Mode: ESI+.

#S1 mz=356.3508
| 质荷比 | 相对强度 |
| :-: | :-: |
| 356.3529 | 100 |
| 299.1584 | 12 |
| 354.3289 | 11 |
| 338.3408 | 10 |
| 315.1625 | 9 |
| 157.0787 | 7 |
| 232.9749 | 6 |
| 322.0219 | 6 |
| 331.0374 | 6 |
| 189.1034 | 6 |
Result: Ion formula probably C22H46NO2+. This scan alone may not settle the call. RT 9.3 min.

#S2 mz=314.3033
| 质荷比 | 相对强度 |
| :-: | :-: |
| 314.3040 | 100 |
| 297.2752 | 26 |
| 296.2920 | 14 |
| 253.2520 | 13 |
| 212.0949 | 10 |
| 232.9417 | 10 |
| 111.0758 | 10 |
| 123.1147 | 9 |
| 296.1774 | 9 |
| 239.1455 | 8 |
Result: Ion formula probably C19H40NO2+. This scan alone may not settle the call. RT 11.3 min.

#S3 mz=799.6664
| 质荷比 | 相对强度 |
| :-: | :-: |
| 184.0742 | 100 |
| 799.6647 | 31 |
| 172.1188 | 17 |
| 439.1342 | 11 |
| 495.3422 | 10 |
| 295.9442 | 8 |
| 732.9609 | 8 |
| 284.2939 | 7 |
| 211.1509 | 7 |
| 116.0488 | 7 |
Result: Tentatively the lipid SM 41:2;O2 (C46H91N2O6P, [M+H]+). RT 11.8 min.
Peaks:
116.0488 C8H6N+
284.2939 C18H38NO+
799.6647 precursor

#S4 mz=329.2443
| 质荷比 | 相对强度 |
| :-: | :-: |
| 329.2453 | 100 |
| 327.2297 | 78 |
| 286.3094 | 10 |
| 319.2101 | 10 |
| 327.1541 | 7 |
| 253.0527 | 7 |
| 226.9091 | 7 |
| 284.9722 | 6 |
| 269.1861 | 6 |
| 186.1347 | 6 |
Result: Formula candidates: C17H33N2O4+, score 0.15. RT 10.8 min.

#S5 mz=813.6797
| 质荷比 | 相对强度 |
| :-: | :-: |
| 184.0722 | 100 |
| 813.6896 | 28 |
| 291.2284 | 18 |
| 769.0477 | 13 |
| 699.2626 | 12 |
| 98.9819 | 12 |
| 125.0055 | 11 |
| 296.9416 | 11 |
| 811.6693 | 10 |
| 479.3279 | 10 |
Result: Tentatively the lipid SM 42:2;O2 (C47H93N2O6P, [M+H]+). This scan alone may not settle the call. RT 9.9 min.
Peaks:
184.0722 C5H15NO4P+
479.3279 C23H48N2O6P+
813.6896 precursor

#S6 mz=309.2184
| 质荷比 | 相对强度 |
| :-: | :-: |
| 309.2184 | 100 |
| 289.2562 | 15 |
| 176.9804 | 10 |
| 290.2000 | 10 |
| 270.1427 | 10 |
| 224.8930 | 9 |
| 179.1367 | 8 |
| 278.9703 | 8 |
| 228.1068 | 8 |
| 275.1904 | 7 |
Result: Composition C20H30NaO+; not identified further. Another ion of the same compound would help confirm this. RT 11.8 min.

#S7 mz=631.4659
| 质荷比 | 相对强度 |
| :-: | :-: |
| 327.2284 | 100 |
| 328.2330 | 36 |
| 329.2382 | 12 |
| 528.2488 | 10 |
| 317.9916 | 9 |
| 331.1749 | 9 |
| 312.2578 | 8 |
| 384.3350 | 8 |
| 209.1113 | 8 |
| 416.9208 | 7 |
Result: Ion formula probably C40H64NaO4+. This scan alone may not settle the call. RT 10.6 min.

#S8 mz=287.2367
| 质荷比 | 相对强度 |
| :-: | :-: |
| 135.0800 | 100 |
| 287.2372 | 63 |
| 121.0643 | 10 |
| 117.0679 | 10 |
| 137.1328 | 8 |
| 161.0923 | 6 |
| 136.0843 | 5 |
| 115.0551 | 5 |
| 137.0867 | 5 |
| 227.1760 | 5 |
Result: Ion C20H31O+, likely [M+H]+ of C20H30O; structure open. RT 11.8 min.
Peaks:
115.0551 C9H7+
117.0679 C9H9+
121.0643 C8H9O+
135.0800 C9H11O+
137.1328 C10H17+
287.2372 precursor

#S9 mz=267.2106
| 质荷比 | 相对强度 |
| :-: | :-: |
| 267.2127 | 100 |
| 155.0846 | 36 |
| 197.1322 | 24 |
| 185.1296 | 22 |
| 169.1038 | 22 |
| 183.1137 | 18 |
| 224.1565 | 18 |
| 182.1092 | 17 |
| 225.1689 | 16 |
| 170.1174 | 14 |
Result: Ion formula probably C20H27+. This scan alone may not settle the call. RT 10.4 min.

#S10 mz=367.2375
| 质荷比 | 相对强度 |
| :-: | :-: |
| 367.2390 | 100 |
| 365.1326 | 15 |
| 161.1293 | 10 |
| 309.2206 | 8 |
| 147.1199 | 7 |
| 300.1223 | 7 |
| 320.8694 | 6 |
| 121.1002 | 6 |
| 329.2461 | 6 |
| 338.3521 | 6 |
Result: No confident match or formula. RT 11.5 min.

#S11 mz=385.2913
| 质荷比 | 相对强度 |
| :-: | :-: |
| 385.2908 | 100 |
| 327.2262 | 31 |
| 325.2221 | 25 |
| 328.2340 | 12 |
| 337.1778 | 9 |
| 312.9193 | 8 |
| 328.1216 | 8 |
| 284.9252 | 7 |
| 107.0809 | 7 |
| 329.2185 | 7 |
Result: No annotation. RT 10.5 min.

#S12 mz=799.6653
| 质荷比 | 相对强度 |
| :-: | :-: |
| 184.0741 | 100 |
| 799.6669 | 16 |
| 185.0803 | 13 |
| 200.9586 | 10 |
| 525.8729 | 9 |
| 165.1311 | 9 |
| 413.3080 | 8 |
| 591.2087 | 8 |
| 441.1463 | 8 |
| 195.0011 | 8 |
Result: Tentatively the lipid SM 41:2;O2 (C46H91N2O6P, [M+H]+). RT 11.7 min.

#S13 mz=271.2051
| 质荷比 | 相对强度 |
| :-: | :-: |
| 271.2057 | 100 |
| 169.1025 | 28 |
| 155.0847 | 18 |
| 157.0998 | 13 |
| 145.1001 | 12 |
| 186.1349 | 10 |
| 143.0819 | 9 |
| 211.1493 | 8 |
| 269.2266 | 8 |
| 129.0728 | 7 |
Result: Ion formula probably C19H27O+. RT 11.3 min.

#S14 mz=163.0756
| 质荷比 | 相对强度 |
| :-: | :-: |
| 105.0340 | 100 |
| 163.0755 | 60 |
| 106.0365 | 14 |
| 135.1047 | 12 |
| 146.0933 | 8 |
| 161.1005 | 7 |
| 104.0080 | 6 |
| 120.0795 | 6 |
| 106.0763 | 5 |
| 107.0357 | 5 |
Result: Ion C10H11O2+, likely [M+H]+ of C10H10O2; structure open. RT 9.6 min.
Structure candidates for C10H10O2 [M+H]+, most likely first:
36% Benzoylacetone, CC(=O)CC(=O)c1ccccc1
8% Allyl benzoate, C=CCOC(=O)c1ccccc1
7% 3-methyl-2,4-benzodioxepine, CC1OC=c2ccccc2=CO1
49% other
Peaks:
105.0340 C7H5O+ (loss of C3H6O)
163.0755 precursor

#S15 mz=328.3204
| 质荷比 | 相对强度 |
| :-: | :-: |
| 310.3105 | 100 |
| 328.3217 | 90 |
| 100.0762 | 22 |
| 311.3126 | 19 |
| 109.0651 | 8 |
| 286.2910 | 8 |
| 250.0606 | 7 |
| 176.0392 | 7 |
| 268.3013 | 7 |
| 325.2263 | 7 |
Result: Ion C20H42NO2+, likely [M+H]+ of C20H41NO2; structure open. RT 9.3 min.
Peaks:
100.0762 C5H10NO+
109.0651 C7H9O+
268.3013 C18H38N+ (loss of C2H4O2)
310.3105 C20H40NO+ (loss of H2O)
328.3217 precursor

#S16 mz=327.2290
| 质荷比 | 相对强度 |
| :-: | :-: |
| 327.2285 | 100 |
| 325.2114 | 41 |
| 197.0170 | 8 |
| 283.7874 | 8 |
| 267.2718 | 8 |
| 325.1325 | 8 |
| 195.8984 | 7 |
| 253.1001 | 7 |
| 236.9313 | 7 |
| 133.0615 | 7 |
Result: Unknown. RT 9.8 min.

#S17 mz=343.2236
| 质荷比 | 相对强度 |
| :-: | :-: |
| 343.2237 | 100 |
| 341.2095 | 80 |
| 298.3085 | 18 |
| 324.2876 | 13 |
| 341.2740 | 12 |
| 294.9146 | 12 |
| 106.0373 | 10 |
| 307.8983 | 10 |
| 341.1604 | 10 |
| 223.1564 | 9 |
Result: Ion formula probably C20H32NaO3+. This scan alone may not settle the call. RT 9.2 min.

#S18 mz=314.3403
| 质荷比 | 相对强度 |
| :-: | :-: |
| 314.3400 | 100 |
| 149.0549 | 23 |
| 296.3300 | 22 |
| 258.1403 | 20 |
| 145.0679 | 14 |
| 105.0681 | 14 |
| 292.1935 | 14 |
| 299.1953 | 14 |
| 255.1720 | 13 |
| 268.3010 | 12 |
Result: Ion formula probably C20H44NO+. This scan alone may not settle the call. Some main peaks are unassigned, so the spectrum may be mixed. RT 10.2 min.

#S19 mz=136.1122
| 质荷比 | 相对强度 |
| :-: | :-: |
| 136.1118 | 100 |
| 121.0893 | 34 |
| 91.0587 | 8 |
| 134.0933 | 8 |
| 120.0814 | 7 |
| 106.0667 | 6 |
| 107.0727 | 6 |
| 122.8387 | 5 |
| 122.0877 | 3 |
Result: Composition C9H14N+; not identified further. Class: Pyridines and derivatives. This scan alone may not settle the call. RT 11.7 min.
Peaks:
106.0667 C7H8N+ (loss of C2H6)
120.0814 C8H10N+ (loss of CH4)
136.1118 precursor

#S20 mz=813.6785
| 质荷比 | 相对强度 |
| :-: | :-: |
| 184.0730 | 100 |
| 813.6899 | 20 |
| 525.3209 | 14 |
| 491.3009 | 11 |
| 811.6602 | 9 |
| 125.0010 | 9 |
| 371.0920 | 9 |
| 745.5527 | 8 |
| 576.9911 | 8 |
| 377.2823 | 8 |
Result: Ion formula probably C47H94N2O6P+. This scan alone may not settle the call. RT 10.2 min.
Peaks:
125.0010 C2H6O4P+
184.0730 C5H15NO4P+
813.6899 precursor

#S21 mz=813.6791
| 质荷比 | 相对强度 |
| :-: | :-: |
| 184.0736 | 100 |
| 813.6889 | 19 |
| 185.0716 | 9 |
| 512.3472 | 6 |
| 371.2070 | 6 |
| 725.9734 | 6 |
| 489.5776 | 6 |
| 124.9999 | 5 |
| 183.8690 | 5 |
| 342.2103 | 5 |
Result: Ion formula probably C47H94N2O6P+. This scan alone may not settle the call. RT 10.4 min.
Peaks:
124.9999 C2H6O4P+
813.6889 precursor

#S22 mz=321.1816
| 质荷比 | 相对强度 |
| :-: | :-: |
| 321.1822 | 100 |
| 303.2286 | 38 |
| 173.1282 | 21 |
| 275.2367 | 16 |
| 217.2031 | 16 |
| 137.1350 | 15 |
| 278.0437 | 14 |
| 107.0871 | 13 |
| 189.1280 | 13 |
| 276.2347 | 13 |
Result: By mass alone: 107.0871 C8H11+. RT 9.5 min.

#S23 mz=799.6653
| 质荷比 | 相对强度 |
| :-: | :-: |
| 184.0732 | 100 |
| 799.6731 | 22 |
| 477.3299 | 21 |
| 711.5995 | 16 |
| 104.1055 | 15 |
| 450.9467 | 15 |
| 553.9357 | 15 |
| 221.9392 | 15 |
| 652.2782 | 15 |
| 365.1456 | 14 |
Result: Ion formula probably C46H92N2O6P+. This scan alone may not settle the call. RT 11.6 min.

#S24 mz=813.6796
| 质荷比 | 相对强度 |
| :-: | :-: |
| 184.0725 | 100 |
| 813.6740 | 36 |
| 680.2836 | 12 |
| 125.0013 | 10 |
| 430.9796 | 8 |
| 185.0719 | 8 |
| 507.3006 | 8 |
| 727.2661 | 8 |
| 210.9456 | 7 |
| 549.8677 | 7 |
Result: Ion formula probably C47H94N2O6P+. This scan alone may not settle the call. RT 10.4 min.
Peaks:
125.0013 C2H6O4P+
184.0725 C5H15NO4P+
813.6740 precursor

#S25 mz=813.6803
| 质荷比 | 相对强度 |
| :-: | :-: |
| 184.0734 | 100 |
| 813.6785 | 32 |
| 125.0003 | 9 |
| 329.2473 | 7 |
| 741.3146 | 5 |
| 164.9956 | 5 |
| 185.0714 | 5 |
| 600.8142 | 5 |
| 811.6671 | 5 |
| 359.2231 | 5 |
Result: Ion formula probably C47H94N2O6P+. RT 10.9 min.
Peaks:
125.0003 C2H6O4P+
164.9956 C4H6O5P+
329.2473 C22H33O2+
813.6785 precursor

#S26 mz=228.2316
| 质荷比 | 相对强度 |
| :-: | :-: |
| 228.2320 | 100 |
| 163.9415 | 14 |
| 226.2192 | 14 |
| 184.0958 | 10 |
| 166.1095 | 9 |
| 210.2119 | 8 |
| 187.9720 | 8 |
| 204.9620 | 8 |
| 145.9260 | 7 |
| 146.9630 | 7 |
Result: Ion formula probably C14H30NO+. This scan alone may not settle the call. RT 11.8 min.

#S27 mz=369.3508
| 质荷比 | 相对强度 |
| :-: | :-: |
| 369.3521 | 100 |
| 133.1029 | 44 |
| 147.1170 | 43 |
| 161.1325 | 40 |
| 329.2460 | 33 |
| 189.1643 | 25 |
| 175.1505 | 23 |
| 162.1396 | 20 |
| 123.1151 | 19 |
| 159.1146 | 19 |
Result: Ion C27H45+, likely [M+H-2H2O]+ of C27H48O2; structure open. RT 11.6 min.

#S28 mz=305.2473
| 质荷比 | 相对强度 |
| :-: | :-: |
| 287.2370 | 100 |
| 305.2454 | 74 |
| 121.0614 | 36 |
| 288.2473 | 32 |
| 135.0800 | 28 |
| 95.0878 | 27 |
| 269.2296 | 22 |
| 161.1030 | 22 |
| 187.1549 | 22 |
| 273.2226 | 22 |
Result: Composition C18H34NaO2+; not identified further. Another ion of the same compound would help confirm this. RT 10.2 min.

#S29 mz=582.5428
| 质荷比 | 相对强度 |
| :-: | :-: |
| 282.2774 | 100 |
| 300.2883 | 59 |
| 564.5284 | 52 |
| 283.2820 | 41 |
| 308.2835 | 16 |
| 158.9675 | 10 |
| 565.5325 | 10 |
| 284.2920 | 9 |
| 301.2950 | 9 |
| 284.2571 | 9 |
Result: Ion formula probably C36H72NO4+. Class: Sphingolipids. RT 12.0 min.
Peaks:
282.2774 C18H36NO+
284.2571 C17H34NO2+
284.2920 C18H38NO+
300.2883 C18H38NO2+
564.5284 C36H70NO3+ (loss of H2O)

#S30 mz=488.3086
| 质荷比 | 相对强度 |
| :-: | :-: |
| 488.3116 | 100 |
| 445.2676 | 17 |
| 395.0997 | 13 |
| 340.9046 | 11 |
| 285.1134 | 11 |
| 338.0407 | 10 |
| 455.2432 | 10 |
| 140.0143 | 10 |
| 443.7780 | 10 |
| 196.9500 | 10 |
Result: Composition C23H48NNaO6P+; not identified further. This scan alone may not settle the call. RT 9.5 min.

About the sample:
Sample origin: Streptococcus pneumoniae
Acquired on: maXis
Material: biofilm extract
Study: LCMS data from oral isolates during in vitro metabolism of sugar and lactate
Keywords: oral bacteria
